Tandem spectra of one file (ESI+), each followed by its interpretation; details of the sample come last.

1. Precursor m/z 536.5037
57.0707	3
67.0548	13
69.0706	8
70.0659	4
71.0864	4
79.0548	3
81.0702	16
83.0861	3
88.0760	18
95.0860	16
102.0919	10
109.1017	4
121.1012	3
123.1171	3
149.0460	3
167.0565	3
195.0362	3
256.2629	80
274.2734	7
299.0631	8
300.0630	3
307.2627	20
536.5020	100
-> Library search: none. Formula: undetermined. Small ions: 109.1017 C8H13+, 102.0919 C5H12NO+, 95.0860 C7H11+, 88.0760 C4H10NO+, 81.0702 C6H9+, 70.0659 C4H8N+, 67.0548 C5H7+. It comes off at 631 s.

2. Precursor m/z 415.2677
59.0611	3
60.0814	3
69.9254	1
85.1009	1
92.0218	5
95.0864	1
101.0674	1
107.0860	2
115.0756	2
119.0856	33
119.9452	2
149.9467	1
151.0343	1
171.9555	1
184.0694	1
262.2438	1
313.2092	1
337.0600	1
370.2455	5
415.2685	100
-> Best ion formula, uncertain: C26H41P2+. It comes off at 328 s.

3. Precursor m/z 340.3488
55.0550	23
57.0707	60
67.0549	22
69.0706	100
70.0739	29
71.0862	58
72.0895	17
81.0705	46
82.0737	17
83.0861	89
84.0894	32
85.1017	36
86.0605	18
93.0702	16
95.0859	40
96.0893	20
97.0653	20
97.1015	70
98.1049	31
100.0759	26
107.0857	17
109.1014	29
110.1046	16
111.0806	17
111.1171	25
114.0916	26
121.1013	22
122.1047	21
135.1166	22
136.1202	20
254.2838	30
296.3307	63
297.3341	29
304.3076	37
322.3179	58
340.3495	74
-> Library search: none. Formula: undetermined. Small ions: 121.1013 C9H13+, 114.0916 C6H12NO+, 111.1171 C8H15+, 111.0806 C7H11O+, 109.1014 C8H13+, 107.0857 C8H11+, 100.0759 C5H10NO+, 97.1015 C7H13+, 97.0653 C6H9O+, 95.0859 C7H11+, 93.0702 C7H9+, 86.0605 C4H8NO+, 85.1017 C6H13+, 83.0861 C6H11+, 81.0705 C6H9+, 71.0862 C5H11+, 69.0706 C5H9+, 67.0549 C5H7+. It comes off at 514 s.

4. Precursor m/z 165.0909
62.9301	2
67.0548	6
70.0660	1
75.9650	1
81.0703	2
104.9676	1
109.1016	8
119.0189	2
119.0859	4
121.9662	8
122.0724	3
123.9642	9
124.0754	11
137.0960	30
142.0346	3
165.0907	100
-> Ion formula C10H13O2+; adduct and structure open. This scan alone may not settle the call. Estimated probability 0.96. It comes off at 634 s.
Possible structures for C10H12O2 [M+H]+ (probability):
- 6-methyl-4,5,6,7-tetrahydro-1-benzofuran-7-carbaldehyde, CC1CCc2ccoc2C1C=O 11%
- CC1=C(C2CC2C=O)CCC1=O 3%
- 4-propan-2-ylcyclohepta-3,6-diene-1,2-dione, CC(C)C1=CC(=O)C(=O)C=CC1 3%
- something else 83%
Annotated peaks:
- 165.0907: precursor
- 137.0960: C9H13O+
- 119.0859: C9H11+
- 109.1016: C8H13+
- 81.0703: C6H9+
- 67.0548: C5H7+

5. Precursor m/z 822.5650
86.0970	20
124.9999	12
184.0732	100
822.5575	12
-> Best ion formula, uncertain: C44H82NNaO9P+. Another ion of the same compound would help confirm this. Estimated probability 0.77. It comes off at 582 s.
Annotated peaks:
- 822.5575: precursor
- 86.0970: C5H12N+

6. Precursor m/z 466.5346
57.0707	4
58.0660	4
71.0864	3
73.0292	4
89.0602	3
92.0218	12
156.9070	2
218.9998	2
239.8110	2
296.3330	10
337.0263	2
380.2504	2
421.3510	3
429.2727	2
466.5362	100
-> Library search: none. Formula: undetermined. Small ions: 89.0602 C4H9O2+, 73.0292 C3H5O2+. Often a marker: 89.0602 (polyethylene glycol unit); isomers are possible. It comes off at 569 s.

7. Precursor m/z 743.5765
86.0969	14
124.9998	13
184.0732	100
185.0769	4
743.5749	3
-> Tentatively the lipid PC O-34:3 (C42H80NO7P, [M+H]+). What was isolated is the M+1 isotope of that ion. Estimated probability 0.64. It comes off at 840 s.

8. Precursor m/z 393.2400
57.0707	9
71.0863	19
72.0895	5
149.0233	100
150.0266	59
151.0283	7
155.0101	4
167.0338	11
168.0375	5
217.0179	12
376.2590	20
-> Best ion formula, uncertain: C21H38KO4+. Another ion of the same compound would help confirm this. It comes off at 282 s.

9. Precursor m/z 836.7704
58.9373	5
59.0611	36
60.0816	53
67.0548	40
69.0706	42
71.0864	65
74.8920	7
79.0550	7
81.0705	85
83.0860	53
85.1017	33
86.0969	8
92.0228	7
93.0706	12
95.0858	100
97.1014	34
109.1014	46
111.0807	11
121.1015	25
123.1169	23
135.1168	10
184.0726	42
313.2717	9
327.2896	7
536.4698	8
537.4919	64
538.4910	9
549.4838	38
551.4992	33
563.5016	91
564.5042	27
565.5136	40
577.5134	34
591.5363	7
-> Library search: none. Formula: undetermined. Small ions: 135.1168 C10H15+, 123.1169 C9H15+, 121.1015 C9H13+, 111.0807 C7H11O+, 109.1014 C8H13+, 97.1014 C7H13+, 95.0858 C7H11+, 93.0706 C7H9+, 86.0969 C5H12N+, 85.1017 C6H13+, 83.0860 C6H11+, 81.0705 C6H9+, 69.0706 C5H9+, 67.0548 C5H7+, 59.0611 C2H7N2+. It comes off at 1185 s.

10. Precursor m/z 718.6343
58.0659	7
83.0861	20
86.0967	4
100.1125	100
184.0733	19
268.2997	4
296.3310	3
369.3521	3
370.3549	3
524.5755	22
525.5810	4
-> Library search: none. Ranked ion formulas (unconfirmed): C45H84NO5+ 0.78. If C45H84NO5+: peaks explained: 268.2997 C18H38N+, 83.0861 C6H11+. It comes off at 932 s.

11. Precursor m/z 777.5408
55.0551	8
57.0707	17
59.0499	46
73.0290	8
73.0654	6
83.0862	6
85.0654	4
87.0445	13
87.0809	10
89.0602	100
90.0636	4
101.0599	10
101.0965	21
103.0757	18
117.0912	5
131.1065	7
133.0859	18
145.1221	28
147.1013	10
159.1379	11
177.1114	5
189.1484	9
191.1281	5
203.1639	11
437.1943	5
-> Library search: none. Formula: undetermined. Small ions: 159.1379 C9H19O2+, 133.0859 C6H13O3+, 117.0912 C6H13O2+, 103.0757 C5H11O2+, 101.0965 C6H13O+, 101.0599 C5H9O2+, 89.0602 C4H9O2+, 87.0809 C5H11O+, 87.0445 C4H7O2+, 83.0862 C6H11+, 73.0654 C4H9O+, 73.0290 C3H5O2+. Often a marker: 133.0859 (polyethylene glycol unit), 89.0602 (polyethylene glycol unit); isomers are possible. It comes off at 143 s.

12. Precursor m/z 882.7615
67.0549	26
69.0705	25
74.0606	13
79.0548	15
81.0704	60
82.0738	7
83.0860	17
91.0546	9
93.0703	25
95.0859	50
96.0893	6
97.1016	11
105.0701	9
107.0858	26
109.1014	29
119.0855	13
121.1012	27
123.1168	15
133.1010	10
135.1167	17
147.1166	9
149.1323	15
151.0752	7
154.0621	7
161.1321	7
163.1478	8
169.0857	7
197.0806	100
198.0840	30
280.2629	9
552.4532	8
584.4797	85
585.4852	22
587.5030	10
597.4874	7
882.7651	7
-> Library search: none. Formula: undetermined. Small ions: 135.1167 C10H15+, 133.1010 C10H13+, 123.1168 C9H15+, 121.1012 C9H13+, 119.0855 C9H11+, 109.1014 C8H13+, 107.0858 C8H11+, 105.0701 C8H9+, 97.1016 C7H13+, 95.0859 C7H11+, 93.0703 C7H9+, 91.0546 C7H7+, 83.0860 C6H11+, 81.0704 C6H9+, 79.0548 C6H7+, 74.0606 C3H8NO+, 69.0705 C5H9+, 67.0549 C5H7+. It comes off at 1072 s.

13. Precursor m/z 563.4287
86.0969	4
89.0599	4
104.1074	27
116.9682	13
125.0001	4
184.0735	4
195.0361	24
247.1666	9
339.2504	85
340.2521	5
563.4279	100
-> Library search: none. Formula: undetermined. Small ions: 104.1074 C5H14NO+, 86.0969 C5H12N+. Often a marker: 104.1074 (choline); isomers are possible. It comes off at 360 s.

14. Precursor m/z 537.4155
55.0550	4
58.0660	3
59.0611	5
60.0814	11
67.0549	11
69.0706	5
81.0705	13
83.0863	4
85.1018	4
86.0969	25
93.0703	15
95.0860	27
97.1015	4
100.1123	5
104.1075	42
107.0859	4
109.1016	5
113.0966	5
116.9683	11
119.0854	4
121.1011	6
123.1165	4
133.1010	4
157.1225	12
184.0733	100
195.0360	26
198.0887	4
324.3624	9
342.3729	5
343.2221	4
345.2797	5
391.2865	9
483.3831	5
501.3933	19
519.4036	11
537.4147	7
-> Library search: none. Formula: undetermined. Small ions: 157.1225 C9H17O2+, 121.1011 C9H13+, 104.1075 C5H14NO+, 95.0860 C7H11+, 93.0703 C7H9+, 86.0969 C5H12N+, 81.0705 C6H9+, 69.0706 C5H9+, 67.0549 C5H7+, 60.0814 C3H10N+. Often a marker: 104.1075 (choline); isomers are possible. It comes off at 318 s.

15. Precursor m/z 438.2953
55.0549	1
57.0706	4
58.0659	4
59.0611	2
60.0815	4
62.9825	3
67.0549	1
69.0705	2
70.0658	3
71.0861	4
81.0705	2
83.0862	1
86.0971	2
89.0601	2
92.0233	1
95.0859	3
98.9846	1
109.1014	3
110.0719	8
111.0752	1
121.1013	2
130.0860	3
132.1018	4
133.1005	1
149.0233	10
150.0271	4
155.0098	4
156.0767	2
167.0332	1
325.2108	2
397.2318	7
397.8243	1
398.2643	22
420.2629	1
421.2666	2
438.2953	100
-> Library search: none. Formula: undetermined. Small ions: 156.0767 C6H10N3O2+, 149.0233 C8H5O3+, 132.1018 C6H14NO2+, 121.1013 C9H13+, 110.0719 C5H8N3+, 109.1014 C8H13+, 95.0859 C7H11+, 89.0601 C4H9O2+, 86.0971 C5H12N+, 83.0862 C6H11+, 81.0705 C6H9+, 71.0861 C5H11+, 70.0658 C4H8N+, 69.0705 C5H9+, 67.0549 C5H7+, 60.0815 C3H10N+. Often a marker: 149.0233 (phthalate), 110.0719 (histidine immonium), 70.0658 (proline immonium); isomers are possible. It comes off at 315 s.

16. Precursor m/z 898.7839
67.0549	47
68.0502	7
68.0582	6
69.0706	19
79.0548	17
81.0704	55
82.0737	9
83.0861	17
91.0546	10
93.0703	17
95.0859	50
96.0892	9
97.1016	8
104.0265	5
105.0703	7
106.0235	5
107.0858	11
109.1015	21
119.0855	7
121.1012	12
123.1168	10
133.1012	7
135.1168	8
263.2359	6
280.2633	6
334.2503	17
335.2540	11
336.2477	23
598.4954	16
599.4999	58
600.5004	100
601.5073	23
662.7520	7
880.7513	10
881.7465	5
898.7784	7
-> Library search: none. Formula: undetermined. Small ions: 135.1168 C10H15+, 133.1012 C10H13+, 123.1168 C9H15+, 121.1012 C9H13+, 119.0855 C9H11+, 109.1015 C8H13+, 107.0858 C8H11+, 105.0703 C8H9+, 97.1016 C7H13+, 95.0859 C7H11+, 93.0703 C7H9+, 91.0546 C7H7+, 83.0861 C6H11+, 81.0704 C6H9+, 79.0548 C6H7+, 69.0706 C5H9+, 68.0502 C4H6N+, 67.0549 C5H7+. It comes off at 1074 s.

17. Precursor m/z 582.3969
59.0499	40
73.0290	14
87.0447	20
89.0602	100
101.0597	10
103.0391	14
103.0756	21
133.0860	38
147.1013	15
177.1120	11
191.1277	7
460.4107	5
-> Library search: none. Formula: undetermined. Small ions: 133.0860 C6H13O3+, 103.0756 C5H11O2+, 103.0391 C4H7O3+, 101.0597 C5H9O2+, 89.0602 C4H9O2+, 87.0447 C4H7O2+, 73.0290 C3H5O2+. Often a marker: 133.0860 (polyethylene glycol unit), 89.0602 (polyethylene glycol unit); isomers are possible. It comes off at 107 s.

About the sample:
Species: Homo sapiens
Instrument: Q-Exactive MS
Study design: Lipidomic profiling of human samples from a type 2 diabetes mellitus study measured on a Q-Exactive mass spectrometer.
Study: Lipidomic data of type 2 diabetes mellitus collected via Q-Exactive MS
Tags: metabolomics
MassIVE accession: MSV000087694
